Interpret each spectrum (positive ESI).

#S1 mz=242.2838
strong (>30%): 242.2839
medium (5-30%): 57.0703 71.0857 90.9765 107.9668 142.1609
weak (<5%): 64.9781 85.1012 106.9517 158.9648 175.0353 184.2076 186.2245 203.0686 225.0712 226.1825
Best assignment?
Ion formula C16H36N+; adduct and structure open. It comes off at 6.7 min.

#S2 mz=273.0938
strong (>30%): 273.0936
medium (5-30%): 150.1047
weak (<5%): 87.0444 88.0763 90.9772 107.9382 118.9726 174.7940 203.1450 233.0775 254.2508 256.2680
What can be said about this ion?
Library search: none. Formula: undetermined. Small ions: 87.0444 C4H7O2+. It comes off at 6.7 min.

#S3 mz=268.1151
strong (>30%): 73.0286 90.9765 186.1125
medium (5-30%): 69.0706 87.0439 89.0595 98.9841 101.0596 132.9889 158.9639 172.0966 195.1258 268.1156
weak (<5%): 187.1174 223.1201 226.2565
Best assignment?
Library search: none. Formula: undetermined. Small ions: 89.0595 C4H9O2+, 87.0439 C4H7O2+, 73.0286 C3H5O2+, 69.0706 C5H9+. It comes off at 6.8 min.

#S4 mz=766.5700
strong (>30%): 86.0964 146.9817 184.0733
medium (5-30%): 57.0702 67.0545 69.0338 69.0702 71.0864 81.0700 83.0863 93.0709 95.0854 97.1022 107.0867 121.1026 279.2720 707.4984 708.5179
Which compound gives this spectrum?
Best ion formula, uncertain: C44H81NO7P+. Class: Glycerophospholipids. It comes off at 6.8 min.
Annotated peaks: m/z 57.0702 C4H9+ | m/z 67.0545 C5H7+ | m/z 69.0338 C4H5O+ | m/z 69.0702 C5H9+ | m/z 71.0864 C5H11+ | m/z 81.0700 C6H9+ | m/z 83.0863 C6H11+ | m/z 86.0964 C5H12N+ | m/z 93.0709 C7H9+ | m/z 95.0854 C7H11+ | m/z 184.0733 C5H15NO4P+ | m/z 707.4984 C41H72O7P+ (loss of C3H9N)

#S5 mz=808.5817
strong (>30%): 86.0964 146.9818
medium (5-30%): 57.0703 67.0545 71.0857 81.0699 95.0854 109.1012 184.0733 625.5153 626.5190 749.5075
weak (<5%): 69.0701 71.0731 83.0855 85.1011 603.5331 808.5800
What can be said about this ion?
Best ion formula, uncertain: C44H84NNaO8P+. Class: Glycerophospholipids. It comes off at 6.8 min.
Annotated peaks: m/z 57.0703 C4H9+ | m/z 67.0545 C5H7+ | m/z 71.0857 C5H11+ | m/z 81.0699 C6H9+ | m/z 85.1011 C6H13+ | m/z 86.0964 C5H12N+ | m/z 95.0854 C7H11+ | m/z 109.1012 C8H13+ | m/z 146.9818 C2H5NaO4P+ | m/z 749.5075 C41H75NaO8P+ (loss of C3H9N) | m/z 808.5800 C44H84NNaO8P+ precursor

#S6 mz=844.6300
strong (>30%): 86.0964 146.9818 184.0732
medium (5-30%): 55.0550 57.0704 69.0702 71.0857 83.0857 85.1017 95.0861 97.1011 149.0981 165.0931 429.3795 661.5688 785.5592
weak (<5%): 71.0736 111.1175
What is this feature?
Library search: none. Formula: undetermined. Small ions: 97.1011 C7H13+, 95.0861 C7H11+, 86.0964 C5H12N+, 85.1017 C6H13+, 83.0857 C6H11+, 71.0857 C5H11+, 69.0702 C5H9+, 57.0704 C4H9+, 55.0550 C4H7+. It comes off at 6.8 min.

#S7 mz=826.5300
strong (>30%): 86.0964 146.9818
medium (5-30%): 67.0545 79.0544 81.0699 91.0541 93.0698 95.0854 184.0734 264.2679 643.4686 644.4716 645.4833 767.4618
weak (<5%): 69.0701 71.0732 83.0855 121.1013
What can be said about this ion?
Ion C46H78NNaO8P+, likely [M+Na]+ of C46H78NO8P; structure open. Class: Glycerophospholipids. It comes off at 6.8 min.
Annotated peaks: m/z 67.0545 C5H7+ | m/z 79.0544 C6H7+ | m/z 81.0699 C6H9+ | m/z 86.0964 C5H12N+ | m/z 91.0541 C7H7+ | m/z 93.0698 C7H9+ | m/z 95.0854 C7H11+ | m/z 146.9818 C2H5NaO4P+ | m/z 264.2679 C18H34N+ | m/z 767.4618 C43H69NaO8P+ (loss of C3H9N)

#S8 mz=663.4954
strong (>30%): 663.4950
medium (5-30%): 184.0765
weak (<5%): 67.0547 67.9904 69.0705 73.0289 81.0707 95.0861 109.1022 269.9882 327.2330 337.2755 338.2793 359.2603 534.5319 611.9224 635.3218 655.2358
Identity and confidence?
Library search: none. Formula: undetermined. Small ions: 109.1022 C8H13+, 95.0861 C7H11+, 81.0707 C6H9+, 73.0289 C3H5O2+, 69.0705 C5H9+, 67.0547 C5H7+. It comes off at 6.8 min.

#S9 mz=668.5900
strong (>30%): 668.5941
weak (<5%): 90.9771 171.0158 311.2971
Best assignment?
Best ion formula, uncertain: C42H79NNaO3+. Another ion of the same compound would help confirm this. It comes off at 6.8 min.

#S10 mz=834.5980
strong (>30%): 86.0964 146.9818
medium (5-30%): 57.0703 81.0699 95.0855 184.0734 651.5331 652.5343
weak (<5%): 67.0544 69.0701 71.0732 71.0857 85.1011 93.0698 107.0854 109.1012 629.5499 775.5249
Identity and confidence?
Ion C46H86NNaO8P+, likely [M+Na]+ of C46H86NO8P; structure open. Class: Glycerophospholipids. It comes off at 6.8 min.
Annotated peaks: m/z 57.0703 C4H9+ | m/z 67.0544 C5H7+ | m/z 71.0857 C5H11+ | m/z 81.0699 C6H9+ | m/z 86.0964 C5H12N+ | m/z 93.0698 C7H9+ | m/z 95.0855 C7H11+ | m/z 146.9818 C2H5NaO4P+

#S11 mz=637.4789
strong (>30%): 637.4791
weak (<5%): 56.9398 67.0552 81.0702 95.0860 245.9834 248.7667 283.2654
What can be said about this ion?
Best ion formula, uncertain: C39H66NaO5+. This scan alone may not settle the call. It comes off at 6.8 min.

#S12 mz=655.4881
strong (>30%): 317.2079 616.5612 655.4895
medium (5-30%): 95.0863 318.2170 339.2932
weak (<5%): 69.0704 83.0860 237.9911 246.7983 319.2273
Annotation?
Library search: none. Formula: undetermined. Small ions: 95.0863 C7H11+, 83.0860 C6H11+, 69.0704 C5H9+. It comes off at 6.8 min.

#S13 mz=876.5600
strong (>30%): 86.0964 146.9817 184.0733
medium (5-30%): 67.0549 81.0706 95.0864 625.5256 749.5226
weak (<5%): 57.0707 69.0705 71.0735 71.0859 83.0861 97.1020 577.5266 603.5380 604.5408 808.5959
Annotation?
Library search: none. Formula: undetermined. Small ions: 95.0864 C7H11+, 86.0964 C5H12N+, 81.0706 C6H9+, 67.0549 C5H7+. It comes off at 6.8 min.

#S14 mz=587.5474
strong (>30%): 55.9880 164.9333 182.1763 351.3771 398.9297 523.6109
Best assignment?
Ion formula C36H72N2NaO2+; adduct and structure open. Another ion of the same compound would help confirm this. It comes off at 6.8 min.

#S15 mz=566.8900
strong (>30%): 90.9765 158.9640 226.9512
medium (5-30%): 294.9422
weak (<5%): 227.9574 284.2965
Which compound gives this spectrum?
Likely inorganic or metal-containing ion. It comes off at 6.9 min.

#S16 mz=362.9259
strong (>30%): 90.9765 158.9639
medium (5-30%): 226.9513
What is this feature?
Likely salt cluster ion: C5H5O10Na6+. It comes off at 6.9 min.

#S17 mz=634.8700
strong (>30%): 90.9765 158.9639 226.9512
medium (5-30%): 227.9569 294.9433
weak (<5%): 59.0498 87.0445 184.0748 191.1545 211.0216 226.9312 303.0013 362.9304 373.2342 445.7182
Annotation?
Likely inorganic or metal-containing ion. It comes off at 6.9 min.

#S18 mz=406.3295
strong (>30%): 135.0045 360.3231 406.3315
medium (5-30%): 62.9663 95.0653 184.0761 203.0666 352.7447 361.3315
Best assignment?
Best ion formula, uncertain: C23H45NNaO3+. This scan alone may not settle the call. It comes off at 6.9 min.
Annotated peaks: m/z 360.3231 C22H43NNaO+ (loss of CH2O2) | m/z 406.3315 C23H45NNaO3+ precursor
Chance of each structure for C23H45NO3 [M+Na]+: Serinolamide A, CCCCCCCCCCCCCC=CCCC(=O)N(C)C(CO)COC, p=18% | other, p=82%

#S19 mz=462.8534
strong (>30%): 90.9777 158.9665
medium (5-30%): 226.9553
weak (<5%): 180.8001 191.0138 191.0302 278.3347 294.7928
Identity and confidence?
Likely salt cluster ion: C4H8O10Cl2Na6K+. It comes off at 6.9 min.

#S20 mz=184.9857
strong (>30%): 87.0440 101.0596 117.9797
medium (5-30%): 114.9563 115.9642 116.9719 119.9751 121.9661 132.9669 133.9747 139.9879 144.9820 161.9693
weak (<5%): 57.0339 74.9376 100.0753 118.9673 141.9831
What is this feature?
Likely inorganic or metal-containing ion. It comes off at 7.0 min.

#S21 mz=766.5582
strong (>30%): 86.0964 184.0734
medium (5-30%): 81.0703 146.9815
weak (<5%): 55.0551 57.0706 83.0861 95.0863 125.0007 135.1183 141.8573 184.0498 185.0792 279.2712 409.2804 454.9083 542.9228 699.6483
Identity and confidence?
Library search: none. Formula: undetermined. Small ions: 86.0964 C5H12N+, 81.0703 C6H9+. It comes off at 7.0 min.

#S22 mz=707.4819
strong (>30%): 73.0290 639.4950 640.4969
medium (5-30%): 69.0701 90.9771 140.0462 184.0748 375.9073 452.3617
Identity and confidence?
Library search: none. Formula: undetermined. Small ions: 73.0290 C3H5O2+, 69.0701 C5H9+. It comes off at 7.0 min.

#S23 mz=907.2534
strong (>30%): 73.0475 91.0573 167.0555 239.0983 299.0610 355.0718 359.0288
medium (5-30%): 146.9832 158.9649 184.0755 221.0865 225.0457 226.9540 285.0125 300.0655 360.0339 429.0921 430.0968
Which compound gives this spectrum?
Likely siloxane background ion. This scan alone may not settle the call. It comes off at 7.0 min.

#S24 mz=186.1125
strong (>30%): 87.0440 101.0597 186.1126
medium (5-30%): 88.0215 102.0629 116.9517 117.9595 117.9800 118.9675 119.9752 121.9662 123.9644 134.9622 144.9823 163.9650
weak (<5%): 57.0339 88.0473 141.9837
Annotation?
Best ion formula, uncertain: C9H16NO3+. It comes off at 7.0 min.
Annotated peaks: m/z 57.0339 C3H5O+ | m/z 87.0440 C4H7O2+ (loss of C5H9NO) | m/z 101.0597 C5H9O2+ (loss of C4H7NO) | m/z 186.1126 C9H16NO3+ precursor

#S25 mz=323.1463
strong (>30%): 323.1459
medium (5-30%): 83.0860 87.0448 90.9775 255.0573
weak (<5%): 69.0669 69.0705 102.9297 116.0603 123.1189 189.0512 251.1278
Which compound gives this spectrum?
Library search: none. Formula: undetermined. Small ions: 87.0448 C4H7O2+, 83.0860 C6H11+, 69.0705 C5H9+. It comes off at 7.0 min.

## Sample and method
Source: Homo sapiens
MS platform: Q Exactive
Preparation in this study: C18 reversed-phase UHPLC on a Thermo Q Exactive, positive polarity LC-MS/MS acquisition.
Method: C18 RP-UHPLC, positive mode, Q Exactive
Material: blood plasma
Dataset: ONR HumanStudy
